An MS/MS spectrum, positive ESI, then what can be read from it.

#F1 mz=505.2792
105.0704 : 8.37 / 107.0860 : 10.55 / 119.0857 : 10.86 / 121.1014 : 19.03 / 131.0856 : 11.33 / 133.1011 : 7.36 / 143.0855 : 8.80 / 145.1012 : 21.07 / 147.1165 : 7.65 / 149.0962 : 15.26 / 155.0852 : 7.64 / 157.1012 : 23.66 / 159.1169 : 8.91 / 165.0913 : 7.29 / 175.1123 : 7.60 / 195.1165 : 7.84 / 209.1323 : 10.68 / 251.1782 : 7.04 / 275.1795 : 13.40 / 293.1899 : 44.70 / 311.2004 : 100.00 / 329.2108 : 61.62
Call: Best ion formula, uncertain: C28H41O8+. Elutes at 2.9 min.
Assigned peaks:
105.0704 C8H9+
107.0860 C8H11+
119.0857 C9H11+
131.0856 C10H11+
143.0855 C11H11+
145.1012 C11H13+
147.1165 C11H15+
149.0962 C10H13O+
155.0852 C12H11+
157.1012 C12H13+
159.1169 C12H15+
165.0913 C10H13O2+
175.1123 C12H15O+
209.1323 C16H17+
275.1795 C21H23+
293.1899 C21H25O+
311.2004 C21H27O2+ (loss of C7H14O6)
329.2108 C21H29O3+ (loss of C7H12O5)

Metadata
Organism: Marsdenia verrucosa
Acquired on: Q Exactive
Preparation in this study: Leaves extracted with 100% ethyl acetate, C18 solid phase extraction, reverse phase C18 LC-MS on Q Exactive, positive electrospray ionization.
Material: leaves
Method: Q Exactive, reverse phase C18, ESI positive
Extract: ethyl acetate (100%)
Study: sdiv ecometabolomics toydataset
